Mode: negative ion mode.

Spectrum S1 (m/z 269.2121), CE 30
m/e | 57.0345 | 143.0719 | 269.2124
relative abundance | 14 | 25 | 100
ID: Ion formula C16H29O3-; adduct and structure open. A better scan would help confirm this. The spectrum may be mixed. Retention time: 5.9 min.
Peak assignments: 269.2124 = C16H29O3- precursor; 143.0719 = C7H11O3-; 57.0345 = C3H5O-

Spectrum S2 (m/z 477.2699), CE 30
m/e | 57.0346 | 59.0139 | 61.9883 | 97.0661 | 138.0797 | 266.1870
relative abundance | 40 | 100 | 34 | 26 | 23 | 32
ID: Ion formula probably C23H41O10-. This ion alone may not settle the call. The spectrum may be mixed. Retention time: 5.9 min.
Peak assignments: 97.0661 = C6H9O-; 59.0139 = C2H3O2-; 57.0346 = C3H5O-

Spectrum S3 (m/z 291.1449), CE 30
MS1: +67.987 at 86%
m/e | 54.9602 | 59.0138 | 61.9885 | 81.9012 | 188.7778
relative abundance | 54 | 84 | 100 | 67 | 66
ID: Ion formula C13H23O7-; adduct and structure open. This ion alone may not settle the call. Some main peaks are unassigned, so the spectrum may be mixed. Retention time: 5.9 min.

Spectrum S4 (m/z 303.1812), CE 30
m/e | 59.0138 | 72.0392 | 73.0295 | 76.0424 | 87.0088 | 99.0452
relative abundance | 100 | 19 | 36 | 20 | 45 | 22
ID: Ion formula probably C15H27O6-. The spectrum may be mixed. Retention time: 5.9 min.
Peak assignments: 99.0452 = C5H7O2-; 87.0088 = C3H3O3-; 73.0295 = C3H5O2-; 59.0138 = C2H3O2-

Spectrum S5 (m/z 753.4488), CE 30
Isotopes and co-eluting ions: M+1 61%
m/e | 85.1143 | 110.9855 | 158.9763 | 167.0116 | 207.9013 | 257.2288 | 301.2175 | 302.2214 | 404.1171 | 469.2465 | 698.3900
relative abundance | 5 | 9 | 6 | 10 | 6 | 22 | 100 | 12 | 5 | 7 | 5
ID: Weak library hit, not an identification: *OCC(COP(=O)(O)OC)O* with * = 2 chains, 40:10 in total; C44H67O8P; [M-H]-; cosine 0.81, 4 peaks. Retention time: 5.9 min.

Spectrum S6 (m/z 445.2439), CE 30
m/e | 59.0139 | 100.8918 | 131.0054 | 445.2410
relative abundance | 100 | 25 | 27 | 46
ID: Ion formula probably C22H37O9-. A better scan would help confirm this. The spectrum may be mixed. Retention time: 5.9 min.
Peak assignments: 445.2410 = C22H37O9- precursor; 59.0139 = C2H3O2-

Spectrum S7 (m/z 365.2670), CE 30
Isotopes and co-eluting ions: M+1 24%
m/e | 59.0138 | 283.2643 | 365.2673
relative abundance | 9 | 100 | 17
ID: Formula candidates: C20H36F3O2- 0.17. Retention time: 5.9 min.

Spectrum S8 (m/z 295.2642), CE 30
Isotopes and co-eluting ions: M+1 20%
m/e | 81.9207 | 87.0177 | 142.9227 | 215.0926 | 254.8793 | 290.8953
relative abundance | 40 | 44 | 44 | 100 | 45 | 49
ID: Ion formula probably C19H35O2-. A better scan would help confirm this. Some main peaks are unassigned, so the spectrum may be mixed. Retention time: 5.9 min.

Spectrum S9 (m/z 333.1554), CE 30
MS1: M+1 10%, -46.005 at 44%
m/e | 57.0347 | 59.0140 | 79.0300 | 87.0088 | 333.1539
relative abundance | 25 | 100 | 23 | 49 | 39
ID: Ion formula probably C15H25O8-. Retention time: 5.9 min.
Peak assignments: 333.1539 = C15H25O8- precursor; 87.0088 = C3H3O3-; 59.0140 = C2H3O2-; 57.0347 = C3H5O-

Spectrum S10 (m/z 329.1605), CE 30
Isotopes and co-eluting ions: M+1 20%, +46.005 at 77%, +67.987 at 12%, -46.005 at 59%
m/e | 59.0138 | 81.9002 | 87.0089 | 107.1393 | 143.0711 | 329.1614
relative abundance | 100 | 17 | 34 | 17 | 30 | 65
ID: Ion formula C16H25O7-; adduct and structure open. A better scan would help confirm this. Retention time: 5.9 min.
Peak assignments: 329.1614 = C16H25O7- precursor; 143.0711 = C7H11O3-; 87.0089 = C3H3O3-; 59.0138 = C2H3O2-

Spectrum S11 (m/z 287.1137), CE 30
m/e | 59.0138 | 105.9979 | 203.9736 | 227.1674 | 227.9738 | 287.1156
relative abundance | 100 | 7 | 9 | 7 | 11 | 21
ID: Ion formula probably C13H19O7-. The spectrum may be mixed. Retention time: 5.9 min.
Peak assignments: 287.1156 = C13H19O7- precursor; 59.0138 = C2H3O2-

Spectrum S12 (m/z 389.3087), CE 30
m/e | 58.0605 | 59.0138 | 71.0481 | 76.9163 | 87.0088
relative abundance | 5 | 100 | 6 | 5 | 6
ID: Formula candidates: C22H45O3S- 0.13. The spectrum may be mixed. Retention time: 5.9 min.

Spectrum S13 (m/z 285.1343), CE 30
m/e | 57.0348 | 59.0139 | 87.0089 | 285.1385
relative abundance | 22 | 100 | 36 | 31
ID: C14H21O6-; most likely C14H22O6 as [M-H]-. No structure assigned. The spectrum may be mixed. Retention time: 5.9 min.
Peak assignments: 87.0089 = C3H3O3-; 59.0139 = C2H3O2-; 57.0348 = C3H5O-

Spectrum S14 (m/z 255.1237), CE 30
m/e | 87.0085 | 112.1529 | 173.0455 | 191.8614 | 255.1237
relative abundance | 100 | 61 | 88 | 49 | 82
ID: Ion formula probably C13H19O5-. The spectrum may be mixed. Retention time: 5.9 min.
Peak assignments: 255.1237 = C13H19O5- precursor; 173.0455 = C7H9O5-; 87.0085 = C3H3O3-

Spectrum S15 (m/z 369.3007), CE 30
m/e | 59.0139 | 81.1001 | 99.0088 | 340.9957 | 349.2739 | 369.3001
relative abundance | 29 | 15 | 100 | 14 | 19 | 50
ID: C22H41O4-; most likely C22H42O4 as [M-H]-. No structure assigned. The spectrum may be mixed. Retention time: 5.9 min.
Peak assignments: 369.3001 = C22H41O4- precursor; 99.0088 = C4H3O3-; 59.0139 = C2H3O2-
Candidates for C22H42O4 [M-H]-, with the chance of each: 4-octadecoxy-4-oxobutanoic acid, CCCCCCCCCCCCCCCCCCOC(=O)CCC(=O)O 28%; 4-(16-methylheptadecoxy)-4-oxobutanoic acid, CC(C)CCCCCCCCCCCCCCCOC(=O)CCC(=O)O 14%; 4-octadecan-9-yloxy-4-oxobutanoic acid, CCCCCCCCCC(CCCCCCCC)OC(=O)CCC(=O)O 5%; none of these 53%

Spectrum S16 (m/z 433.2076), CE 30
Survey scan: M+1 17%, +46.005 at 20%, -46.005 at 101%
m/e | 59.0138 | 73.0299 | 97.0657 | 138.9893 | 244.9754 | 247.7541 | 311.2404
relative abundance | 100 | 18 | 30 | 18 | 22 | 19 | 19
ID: Ion formula probably C20H33O10-. Retention time: 5.9 min.
Peak assignments: 138.9893 = C2H3O7-; 97.0657 = C6H9O-; 73.0299 = C3H5O2-; 59.0138 = C2H3O2-

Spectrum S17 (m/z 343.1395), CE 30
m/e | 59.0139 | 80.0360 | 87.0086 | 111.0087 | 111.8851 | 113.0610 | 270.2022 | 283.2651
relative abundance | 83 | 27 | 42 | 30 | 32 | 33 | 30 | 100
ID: Ion formula probably C16H23O8-. A better scan would help confirm this. Some main peaks are unassigned, so the spectrum may be mixed. The spectrum may be mixed. Retention time: 5.9 min.

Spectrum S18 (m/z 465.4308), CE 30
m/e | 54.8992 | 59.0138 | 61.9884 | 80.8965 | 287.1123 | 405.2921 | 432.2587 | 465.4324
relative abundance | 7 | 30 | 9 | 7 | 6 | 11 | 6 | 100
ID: Ion formula probably C30H57O3-. The spectrum may be mixed. Retention time: 5.9 min.

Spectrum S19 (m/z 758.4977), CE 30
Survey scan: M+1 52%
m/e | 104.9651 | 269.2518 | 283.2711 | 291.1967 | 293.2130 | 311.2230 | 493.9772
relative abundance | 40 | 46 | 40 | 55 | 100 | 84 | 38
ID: Ion formula probably C40H73NO10P-. Class: Glycerophospholipids. Retention time: 5.9 min.
Peak assignments: 311.2230 = C18H31O4-; 293.2130 = C18H29O3-; 291.1967 = C18H27O3-

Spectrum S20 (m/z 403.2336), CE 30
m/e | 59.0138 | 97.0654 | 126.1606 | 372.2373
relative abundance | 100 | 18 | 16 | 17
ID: Ion formula probably C20H35O8-. The spectrum may be mixed. Retention time: 5.9 min.
Peak assignments: 97.0654 = C6H9O-; 59.0138 = C2H3O2-

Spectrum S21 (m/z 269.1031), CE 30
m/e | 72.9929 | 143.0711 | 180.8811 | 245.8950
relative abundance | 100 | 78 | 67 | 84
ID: Ion formula probably C13H17O6-. This ion alone may not settle the call. The spectrum may be mixed. Retention time: 5.9 min.
Peak assignments: 143.0711 = C7H11O3-; 72.9929 = C2HO3-

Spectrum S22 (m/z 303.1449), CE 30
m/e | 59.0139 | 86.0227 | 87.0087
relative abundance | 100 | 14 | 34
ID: Ion formula probably C14H23O7-. The spectrum may be mixed. Retention time: 5.9 min.
Peak assignments: 87.0087 = C3H3O3-; 59.0139 = C2H3O2-

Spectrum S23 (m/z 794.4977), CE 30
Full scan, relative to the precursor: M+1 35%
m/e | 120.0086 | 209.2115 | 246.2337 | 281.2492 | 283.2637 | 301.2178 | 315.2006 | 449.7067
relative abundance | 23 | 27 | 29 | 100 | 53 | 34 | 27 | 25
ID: Ion formula probably C43H73NO10P-. Class: Glycerophospholipids. A better scan would help confirm this. Retention time: 5.9 min.
Peak assignments: 301.2178 = C20H29O2-; 283.2637 = C18H35O2-; 281.2492 = C18H33O2-

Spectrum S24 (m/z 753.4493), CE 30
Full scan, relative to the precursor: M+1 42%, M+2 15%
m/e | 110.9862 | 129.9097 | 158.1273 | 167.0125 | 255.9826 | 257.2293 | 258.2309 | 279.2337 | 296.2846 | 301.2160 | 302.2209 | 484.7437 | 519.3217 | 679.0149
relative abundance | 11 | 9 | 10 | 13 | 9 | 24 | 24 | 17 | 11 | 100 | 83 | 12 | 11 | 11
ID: Ion formula C44H66O8P-; adduct and structure open. A better scan would help confirm this. Retention time: 5.9 min.

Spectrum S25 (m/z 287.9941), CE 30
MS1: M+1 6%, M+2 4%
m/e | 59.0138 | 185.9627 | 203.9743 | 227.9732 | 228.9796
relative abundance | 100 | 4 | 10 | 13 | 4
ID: Neutral losses: C2H4O2 to 227.9732. Formula candidates: C8H8N3O5P2- 0.55; C6H11NO8PS- 0.19. Top candidate: [M-H]- of C8H9N3O5P2. Under C8H8N3O5P2-: assigned ions: 227.9732 C6H4N3O3P2-, 59.0138 C2H3O2-. Retention time: 5.9 min.

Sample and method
Instrument: Thermo Orbitrap ID-X Tribrid
Study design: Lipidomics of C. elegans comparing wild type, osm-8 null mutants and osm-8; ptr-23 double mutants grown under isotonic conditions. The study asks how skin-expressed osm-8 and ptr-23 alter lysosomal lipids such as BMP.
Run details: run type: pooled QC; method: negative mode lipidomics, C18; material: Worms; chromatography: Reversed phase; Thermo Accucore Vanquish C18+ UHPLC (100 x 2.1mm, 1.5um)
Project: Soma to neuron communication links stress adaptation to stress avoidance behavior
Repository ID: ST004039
